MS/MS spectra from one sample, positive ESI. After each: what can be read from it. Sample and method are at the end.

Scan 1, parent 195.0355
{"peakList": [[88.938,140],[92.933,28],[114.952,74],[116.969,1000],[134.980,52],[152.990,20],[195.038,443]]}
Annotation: Likely inorganic or metal-containing ion. (p = 0.80). It comes off at 161 s.

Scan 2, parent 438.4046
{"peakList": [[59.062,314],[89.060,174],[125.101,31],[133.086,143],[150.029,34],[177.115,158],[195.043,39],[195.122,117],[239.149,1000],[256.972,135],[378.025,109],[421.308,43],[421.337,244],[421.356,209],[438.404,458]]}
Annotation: Fragments with one fitting formula: 89.060 C4H9O2+, 59.062 C2H7N2+. It comes off at 172 s.

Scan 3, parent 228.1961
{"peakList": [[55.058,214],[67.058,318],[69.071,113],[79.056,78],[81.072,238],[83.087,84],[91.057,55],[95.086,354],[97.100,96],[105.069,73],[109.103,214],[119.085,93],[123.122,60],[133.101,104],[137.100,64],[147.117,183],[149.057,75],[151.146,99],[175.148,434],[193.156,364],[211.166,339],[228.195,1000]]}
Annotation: Ion formula C13H26NO2+; adduct and structure open. A better scan would help confirm this. It comes off at 186 s.

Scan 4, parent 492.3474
{"peakList": [[147.119,40],[163.114,52],[175.112,197,"C12H15O+"],[213.091,140,"C14H13O2+"],[251.046,63],[269.154,478,"C18H21O2+"],[307.109,144],[325.216,1000,"C22H29O2+"],[363.172,313],[419.231,155],[419.249,21],[434.291,35],[475.295,342],[492.344,621,"C32H46NO3+ precursor"]]}
Annotation: Tentative composition C32H46NO3+. (p = 0.53). It comes off at 198 s.
Chance of each structure for C32H42O3 [M+NH4]+: 1-[1,1-bis(4-butoxyphenyl)ethyl]-4-butoxybenzene, CCCCOc1ccc(C(C)(c2ccc(OCCCC)cc2)c2ccc(OCCCC)cc2)cc1: 0.13; other: 0.87

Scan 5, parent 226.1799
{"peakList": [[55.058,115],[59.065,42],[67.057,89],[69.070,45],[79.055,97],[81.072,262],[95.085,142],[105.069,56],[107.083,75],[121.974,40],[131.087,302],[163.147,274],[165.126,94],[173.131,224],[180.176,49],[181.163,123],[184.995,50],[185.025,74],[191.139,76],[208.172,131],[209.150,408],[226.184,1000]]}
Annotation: Neutral losses: CH2O2 to 180.176. Fragments with one fitting formula: 95.085 C7H11+, 79.055 C6H7+, 69.070 C5H9+. It comes off at 201 s.

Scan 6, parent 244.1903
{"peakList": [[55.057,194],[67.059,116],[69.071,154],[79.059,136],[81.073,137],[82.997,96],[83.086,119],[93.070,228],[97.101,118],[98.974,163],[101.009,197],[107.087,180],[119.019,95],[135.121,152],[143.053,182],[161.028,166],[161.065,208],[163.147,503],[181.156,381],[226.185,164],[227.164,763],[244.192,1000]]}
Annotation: Ion formula C13H26NO3+; adduct and structure open. A better scan would help confirm this. It comes off at 202 s.

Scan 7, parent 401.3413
{"peakList": [[59.063,48],[81.069,48,"C6H9+"],[95.087,18,"C7H11+"],[111.117,22,"C8H15+"],[121.067,18],[135.118,37,"C10H15+"],[165.107,27],[172.944,28],[175.109,42],[253.197,51],[254.945,17],[289.066,36],[296.957,73],[340.995,29],[341.020,39],[341.101,39],[365.319,41,"C27H41+"],[383.334,421,"C27H43O+"],[383.358,31],[384.313,21],[384.345,31],[401.341,1000,"C27H45O2+ precursor"]]}
Annotation: C27H45O2+; most likely C27H44O2 as [M+H]+. No structure assigned. Class: Steroids and steroid derivatives. (p = 0.85). It comes off at 213 s.
Chance of each structure for C27H44O2 [M+H]+: alfacalcidol, C=C1C(=CC=C2CCCC3(C)C2CCC3C(C)CCCC(C)C)CC(O)CC1O: 0.27; Cholesta-5,7-diene-1,3-diol, CC(C)CCCC(C)C1CCC2C3=CC=C4CC(O)CC(O)C4(C)C3CCC21C: 0.07; cholesta-5,7-dien-3beta,25-diol, CC(CCCC(C)(C)O)C1CCC2C3=CC=C4CC(O)CCC4(C)C3CCC21C: 0.05; other: 0.61

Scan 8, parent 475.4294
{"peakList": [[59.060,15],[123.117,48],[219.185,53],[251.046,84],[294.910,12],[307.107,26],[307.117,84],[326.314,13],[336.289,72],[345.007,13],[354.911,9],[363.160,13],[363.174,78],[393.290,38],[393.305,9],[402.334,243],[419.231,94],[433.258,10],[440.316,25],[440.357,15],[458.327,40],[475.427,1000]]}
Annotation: Fragments with one fitting formula: 123.117 C9H15+, 59.060 C2H7N2+. It comes off at 219 s.

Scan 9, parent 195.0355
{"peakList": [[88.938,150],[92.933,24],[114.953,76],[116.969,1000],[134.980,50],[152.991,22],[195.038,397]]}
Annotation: Likely inorganic or metal-containing ion. (p = 0.80). It comes off at 266 s.

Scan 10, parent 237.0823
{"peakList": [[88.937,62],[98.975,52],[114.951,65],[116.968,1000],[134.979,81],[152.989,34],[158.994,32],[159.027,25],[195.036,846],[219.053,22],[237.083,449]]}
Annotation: Reads as calcium adduct ion (CaC8H21O3S+). (p = 0.93). It comes off at 271 s.

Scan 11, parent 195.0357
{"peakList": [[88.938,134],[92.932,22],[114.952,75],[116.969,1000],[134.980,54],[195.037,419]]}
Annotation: Likely inorganic or metal-containing ion. (p = 0.80). It comes off at 295 s.

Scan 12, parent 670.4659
{"peakList": [[119.086,213,"C9H11+"],[129.056,29],[385.293,31],[392.359,23],[413.325,78,"C24H45O5+"],[458.396,33],[458.410,48],[515.361,35],[515.386,26],[519.364,45],[533.374,160,"C31H51NO6+•"],[653.439,1000,"C40H61O7+"],[670.463,495,"C40H64NO7+ precursor"]]}
Annotation: C40H64NO7+; most likely C40H60O7 as [M+NH4]+. No structure assigned. (p = 0.78). It comes off at 329 s.
Chance of each structure for C40H60O7 [M+NH4]+: CCCCCCCCCCCCCCCCCC(=O)OCC(O)C1OC(c2ccc(C)cc2)OC2COC(c3ccc(C)cc3)OC21: 0.30; CCCCCCCCCCCCCCCCCC(=O)OCC(O)C1OC(c2ccc(C)c(C)c2)OC2COC(c3ccccc3)OC21 (in silico): 0.03; CCCCCCCCCCCCCCCC(=O)OCC(O)C1OC(c2ccc(CC)cc2)OC2COC(c3ccc(CC)cc3)OC21 (in silico): 0.03; other: 0.64

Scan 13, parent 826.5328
{"peakList": [[146.983,6],[184.071,61],[311.262,30,"C22H33N+•"],[313.274,114,"C19H37O3+"],[549.495,174,"C38H63NO+•"],[567.493,119],[567.555,25,"C40H71O+"],[643.474,189],[685.495,21],[746.571,167,"C46H77NNaO5+"],[767.457,171],[767.499,15],[809.562,15],[826.537,1000,"C46H78NNaO8P+ precursor"]]}
Annotation: Probably PC 38:7, C46H78NO8P, as [M+Na]+. (p = 0.89). It comes off at 330 s.

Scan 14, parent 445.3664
{"peakList": [[59.060,39],[67.060,10],[85.105,58],[97.108,25],[137.056,29],[139.076,111,"C8H11O2+"],[163.143,16],[175.112,33,"C12H15O+"],[289.289,32,"C21H37+"],[307.298,66,"C21H39O+"],[359.033,24],[417.373,51,"C28H49O2+"],[445.370,1000,"C29H49O3+ precursor"]]}
Annotation: Tentative composition C29H49O3+. A better scan would help confirm this. (p = 0.83). It comes off at 339 s.
Chance of each structure for C29H48O3 [M+H]+: Cc1c(C)c2c(c(C)c1O)CC(=O)C(C)(CCCC(C)CCCC(C)CCCC(C)C)O2: 0.18; CC(=CCC1=C(C)C(=O)C2(C)OC2(C)C1=O)CCCC(C)CCCC(C)CCCC(C)C: 0.09; Cc1cc2c(c(C)c1OC=O)CCC(C)(CCCC(C)CCCC(C)CCCC(C)C)O2: 0.06; Cc1c(C)c2c(c(C=O)c1O)CCC(C)(CCCC(C)CCCC(C)CCCC(C)C)O2: 0.04; other: 0.63

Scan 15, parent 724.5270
{"peakList": [[119.085,8],[203.178,18],[266.285,18,"C18H36N+"],[269.223,17],[279.269,23,"C19H35O+"],[330.280,9],[339.280,8],[361.274,370,"C23H37O3+"],[364.261,189,"C18H39NO4P+"],[438.308,14],[484.280,33,"C25H43NO6P+"],[522.595,9],[583.505,152],[706.513,17,"C41H73NO6P+"],[722.218,11],[724.524,1000,"C41H75NO7P+ precursor"]]}
Annotation: A weak lead: PE O-36:5, C41H74NO7P, [M+H]+. (p = 0.59). It comes off at 407 s.

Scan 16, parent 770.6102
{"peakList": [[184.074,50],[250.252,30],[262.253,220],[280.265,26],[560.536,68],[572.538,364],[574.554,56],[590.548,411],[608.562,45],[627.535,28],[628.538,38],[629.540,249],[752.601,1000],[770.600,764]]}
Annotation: Neutral losses: H2O to 752.601, C6H12O6 to 590.548. It comes off at 410 s.

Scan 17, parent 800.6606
{"peakList": [[184.073,60],[282.279,22],[356.350,22],[602.583,36],[620.596,684,"C40H78NO3+"],[638.606,1000,"C40H80NO4+"],[800.660,750,"C46H90NO9+ precursor"]]}
Annotation: Probably HexCer 40:1;O3, C46H89NO9, as [M+H]+. (p = 0.88). It comes off at 459 s.

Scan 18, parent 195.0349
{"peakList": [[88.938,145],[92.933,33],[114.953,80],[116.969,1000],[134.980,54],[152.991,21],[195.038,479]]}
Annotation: Likely inorganic or metal-containing ion. (p = 0.80). It comes off at 473 s.

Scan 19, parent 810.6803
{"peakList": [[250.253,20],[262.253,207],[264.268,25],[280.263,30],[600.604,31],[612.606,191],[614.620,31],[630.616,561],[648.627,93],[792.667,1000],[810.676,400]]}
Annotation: Ion formula C48H92NO8+; adduct and structure open. It comes off at 485 s.

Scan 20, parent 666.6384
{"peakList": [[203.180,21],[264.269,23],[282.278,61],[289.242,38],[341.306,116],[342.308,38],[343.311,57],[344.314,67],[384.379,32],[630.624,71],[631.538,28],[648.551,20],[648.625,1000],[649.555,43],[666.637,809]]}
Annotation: Ion formula C42H84NO4+; adduct and structure open. A better scan would help confirm this. It comes off at 487 s.

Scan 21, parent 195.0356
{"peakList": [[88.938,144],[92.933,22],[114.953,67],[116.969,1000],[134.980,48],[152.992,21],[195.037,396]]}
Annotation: Likely inorganic or metal-containing ion. (p = 0.80). It comes off at 537 s.

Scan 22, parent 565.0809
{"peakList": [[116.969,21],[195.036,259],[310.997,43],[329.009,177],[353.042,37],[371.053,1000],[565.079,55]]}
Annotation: Ranked ion formulas (unconfirmed): C16H27N2O16P2+ (95% of fragment height). It comes off at 542 s.

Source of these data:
Sample origin: Mus musculus
Genotype: db/db diabetic
Material: Sciatic Nerve
Method: positive ion mode
Health: diabetic
Project: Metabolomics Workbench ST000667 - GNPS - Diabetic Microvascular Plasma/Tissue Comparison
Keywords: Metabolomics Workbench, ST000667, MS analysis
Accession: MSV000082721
